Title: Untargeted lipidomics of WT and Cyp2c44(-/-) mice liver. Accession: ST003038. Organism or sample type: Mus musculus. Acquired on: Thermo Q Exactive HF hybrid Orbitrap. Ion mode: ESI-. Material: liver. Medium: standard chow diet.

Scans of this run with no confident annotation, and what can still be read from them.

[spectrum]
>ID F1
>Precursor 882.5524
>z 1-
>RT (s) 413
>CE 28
61.988 | 7 / 71.050 | 3 / 78.959 | 8 (O3P-) / 83.050 | 2 / 97.066 | 4 (C6H9O-) / 109.066 | 4
152.996 | 6 (C3H6O5P-) / 158.976 | 2 / 168.043 | 6 (C4H11NO4P-) / 189.165 | 3 / 201.165 | 2 / 224.069 | 3
233.155 | 11 (C15H21O2-) / 255.233 | 63 (C16H31O2-) / 256.236 | 5 / 281.250 | 4 / 283.265 | 7 (C18H35O2-) / 300.961 | 4
303.234 | 4 / 341.213 | 5 (C22H29O3-) / 359.223 | 15 (C22H31O4-) / 480.311 | 6 (C23H47NO7P-) / 822.531 | 100 (C45H77NO10P- loss of C2H4O2) / 823.533 | 16
Assignment: Tentatively the lipid PC 38:6;O2 (C46H80NO10P, [M+HCOO]-).

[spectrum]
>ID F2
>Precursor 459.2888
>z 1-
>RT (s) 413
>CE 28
57.035 | 37 (C3H5O-) / 59.014 | 55 (C2H3O2-) / 61.988 | 62 / 87.009 | 35 (C3H3O3-) / 94.125 | 38 / 97.066 | 30 (C6H9O-)
107.903 | 24 / 112.986 | 64 / 139.076 | 29 (C8H11O2-) / 233.818 | 24 / 255.233 | 100 (C16H31O2-) / 450.169 | 29
Assignment: Ion formula probably C25H44ClO5-. Another ion of the same compound would help confirm this.

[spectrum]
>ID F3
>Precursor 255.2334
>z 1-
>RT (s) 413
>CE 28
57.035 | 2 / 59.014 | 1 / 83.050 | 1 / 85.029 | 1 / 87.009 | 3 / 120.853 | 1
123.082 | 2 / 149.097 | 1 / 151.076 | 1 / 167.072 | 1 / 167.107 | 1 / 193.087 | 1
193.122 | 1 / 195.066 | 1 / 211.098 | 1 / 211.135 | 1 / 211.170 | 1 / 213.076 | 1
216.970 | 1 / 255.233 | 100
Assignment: Ion C16H31O2-, likely [M-H]- of C16H32O2; structure open.

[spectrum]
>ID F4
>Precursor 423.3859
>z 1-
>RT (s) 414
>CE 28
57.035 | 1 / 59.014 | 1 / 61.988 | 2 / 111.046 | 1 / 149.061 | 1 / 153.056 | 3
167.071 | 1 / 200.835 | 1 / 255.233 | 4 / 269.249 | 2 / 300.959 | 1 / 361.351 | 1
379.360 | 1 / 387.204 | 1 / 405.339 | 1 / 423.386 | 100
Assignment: Ion formula probably C27H51O3-. This scan alone may not settle the call.

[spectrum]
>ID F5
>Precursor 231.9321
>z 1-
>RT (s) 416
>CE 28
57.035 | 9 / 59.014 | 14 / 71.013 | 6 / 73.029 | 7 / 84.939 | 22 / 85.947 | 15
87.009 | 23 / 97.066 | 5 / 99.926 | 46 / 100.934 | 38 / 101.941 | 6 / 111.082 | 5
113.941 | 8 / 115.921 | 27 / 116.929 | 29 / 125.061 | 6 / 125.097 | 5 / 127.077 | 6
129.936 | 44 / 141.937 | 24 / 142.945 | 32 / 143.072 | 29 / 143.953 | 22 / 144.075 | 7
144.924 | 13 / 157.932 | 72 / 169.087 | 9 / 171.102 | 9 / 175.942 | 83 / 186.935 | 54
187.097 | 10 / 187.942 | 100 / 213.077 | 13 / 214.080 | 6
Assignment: Reads as inorganic or metal-containing ion.

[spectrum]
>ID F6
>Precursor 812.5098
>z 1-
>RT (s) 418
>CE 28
57.035 | 6 (C3H5O-) / 59.014 | 9 (C2H3O2-) / 61.988 | 29 / 66.087 | 4 / 78.959 | 10 (O3P-) / 87.009 | 4 (C3H3O3-)
99.045 | 5 (C5H7O2-) / 100.934 | 6 / 109.066 | 6 (C7H9O-) / 112.987 | 4 / 135.118 | 4 (C10H15-) / 140.012 | 13 (C2H7NO4P-)
152.997 | 5 (C3H6O5P-) / 196.037 | 14 (C9H8O5-•) / 215.227 | 4 / 255.233 | 44 (C16H31O2-) / 256.237 | 8 / 281.249 | 47 (C18H33O2-)
282.252 | 7 / 283.267 | 20 / 293.174 | 4 / 351.218 | 12 (C20H31O5-) / 377.233 | 8 (C22H33O5-) / 752.489 | 5 (C41H71NO9P- loss of C2H4O2)
794.484 | 5 / 812.508 | 100 (precursor)
Assignment: Ion formula probably C43H75NO11P-.

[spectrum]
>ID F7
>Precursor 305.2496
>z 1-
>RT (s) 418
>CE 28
57.035 | 1 (C3H5O-) / 59.014 | 6 (C2H3O2-) / 65.886 | 1 / 83.050 | 1 (C5H7O-) / 87.009 | 2 / 97.067 | 2 (C6H9O-)
113.061 | 1 (C6H9O2-) / 155.144 | 2 (C10H19O-) / 261.259 | 2 (C19H33- loss of CO2) / 287.238 | 1 (C20H31O- loss of H2O) / 295.973 | 1 / 300.958 | 3
305.250 | 100 (precursor)
Assignment: Ion C20H33O2-, likely [M-H]- of C20H34O2; structure open.

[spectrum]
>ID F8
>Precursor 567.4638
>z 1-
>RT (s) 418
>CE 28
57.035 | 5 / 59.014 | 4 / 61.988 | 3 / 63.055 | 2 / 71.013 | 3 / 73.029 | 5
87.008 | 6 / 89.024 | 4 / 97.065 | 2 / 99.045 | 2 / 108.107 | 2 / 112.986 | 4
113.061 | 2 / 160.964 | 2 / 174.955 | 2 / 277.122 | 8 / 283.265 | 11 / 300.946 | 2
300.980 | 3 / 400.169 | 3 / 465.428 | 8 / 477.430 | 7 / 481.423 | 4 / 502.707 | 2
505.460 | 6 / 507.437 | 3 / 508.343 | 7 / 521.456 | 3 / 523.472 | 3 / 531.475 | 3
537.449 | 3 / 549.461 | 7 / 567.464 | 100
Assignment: Ion formula probably C34H63O6-. This scan alone may not settle the call.

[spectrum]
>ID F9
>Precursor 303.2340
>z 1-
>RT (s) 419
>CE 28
57.035 | 3 (C3H5O-) / 59.014 | 7 (C2H3O2-) / 63.952 | 1 / 71.013 | 2 / 73.029 | 3 (C3H5O2-) / 87.009 | 6
97.066 | 2 (C6H9O-) / 99.045 | 2 (C5H7O2-) / 113.061 | 2 (C6H9O2-) / 155.072 | 2 / 177.093 | 1 (C11H13O2-) / 205.198 | 2
213.177 | 4 / 213.201 | 3 / 242.187 | 1 / 257.104 | 2 / 257.140 | 1 / 259.244 | 9 (C19H31- loss of CO2)
285.222 | 2 (C20H29O- loss of H2O) / 300.943 | 2 / 300.979 | 3 / 303.234 | 100 (precursor)
Assignment: Ion formula probably C20H31O2-. This scan alone may not settle the call.

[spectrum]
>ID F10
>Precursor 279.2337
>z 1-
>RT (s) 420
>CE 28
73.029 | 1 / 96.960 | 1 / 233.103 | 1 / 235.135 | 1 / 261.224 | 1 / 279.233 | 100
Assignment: Ion formula probably C18H31O2-. Possibly formed in the source.

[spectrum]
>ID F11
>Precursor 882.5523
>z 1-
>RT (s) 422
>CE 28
78.959 | 15 (O3P-) / 85.029 | 3 / 97.030 | 2 / 101.025 | 2 / 121.102 | 2 / 140.013 | 3
152.996 | 9 (C3H6O5P-) / 168.043 | 5 (C4H11NO4P-) / 193.124 | 3 / 196.039 | 2 / 213.176 | 7 / 224.070 | 5 (C7H15NO5P-)
255.233 | 58 (C16H31O2-) / 256.236 | 5 / 259.241 | 2 / 279.235 | 4 / 283.266 | 14 / 293.211 | 2
300.974 | 4 / 303.234 | 23 (C20H31O2-) / 304.238 | 2 / 347.260 | 14 (C22H35O3-) / 357.280 | 3 / 359.224 | 11 (C22H31O4-)
480.314 | 4 (C30H42NO4-) / 822.531 | 100 (C45H77NO10P- loss of C2H4O2) / 823.534 | 16 / 848.545 | 21 / 849.547 | 4
Assignment: Tentatively the lipid PC 38:6;O2 (C46H80NO10P, [M+HCOO]-).

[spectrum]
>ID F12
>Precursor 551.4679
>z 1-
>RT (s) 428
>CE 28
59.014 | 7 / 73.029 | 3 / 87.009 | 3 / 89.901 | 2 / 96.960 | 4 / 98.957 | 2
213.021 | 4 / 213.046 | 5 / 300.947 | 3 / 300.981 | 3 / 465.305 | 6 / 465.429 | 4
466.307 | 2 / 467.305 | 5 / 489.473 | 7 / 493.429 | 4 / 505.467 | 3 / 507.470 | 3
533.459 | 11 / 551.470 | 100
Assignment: Composition C34H63O5-; not identified further. This scan alone may not settle the call.

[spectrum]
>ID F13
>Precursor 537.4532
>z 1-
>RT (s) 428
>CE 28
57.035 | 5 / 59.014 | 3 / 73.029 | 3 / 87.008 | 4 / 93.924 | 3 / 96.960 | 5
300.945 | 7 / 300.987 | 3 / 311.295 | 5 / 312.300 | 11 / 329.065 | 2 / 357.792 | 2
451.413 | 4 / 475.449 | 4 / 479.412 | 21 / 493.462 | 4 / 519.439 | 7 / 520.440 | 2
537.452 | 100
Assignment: Composition C33H61O5-; not identified further. This scan alone may not settle the call.

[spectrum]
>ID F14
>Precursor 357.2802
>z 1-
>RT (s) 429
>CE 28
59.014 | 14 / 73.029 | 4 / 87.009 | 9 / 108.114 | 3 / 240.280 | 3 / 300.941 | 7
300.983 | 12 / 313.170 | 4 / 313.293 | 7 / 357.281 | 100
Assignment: Ion formula probably C24H37O2-. Possibly formed in the source. The spectrum may be mixed.

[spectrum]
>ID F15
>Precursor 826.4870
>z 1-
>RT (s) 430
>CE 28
59.014 | 3 / 61.988 | 2 / 69.034 | 3 / 73.029 | 2 / 78.959 | 11 (O3P-) / 93.035 | 5 (C6H5O-)
95.051 | 5 (C6H7O-) / 96.960 | 6 / 97.030 | 9 (C5H5O2-) / 121.066 | 14 (C8H9O-) / 123.081 | 2 / 139.040 | 4
140.012 | 8 (C2H7NO4P-) / 152.996 | 4 / 162.069 | 8 / 196.038 | 12 (C5H11NO5P-) / 255.233 | 100 (C16H31O2-) / 256.237 | 5
281.249 | 9 (C18H33O2-) / 283.264 | 3 / 287.200 | 2 / 300.960 | 2 / 303.198 | 3 / 303.233 | 2
327.233 | 2 / 347.260 | 13 (C22H35O3-) / 373.202 | 7 (C22H29O5-) / 452.279 | 36 (C21H43NO7P-) / 453.284 | 2 / 465.306 | 22 (C23H45O9-)
466.308 | 16 (C26H45NO4P-) / 467.306 | 5 / 766.505 | 15 / 808.479 | 13 (C43H71NO11P- loss of H2O) / 809.486 | 3 / 826.486 | 22 (precursor)
Assignment: Likely the lipid PE 38:6;O4 (C43H74NO12P, [M-H]-).
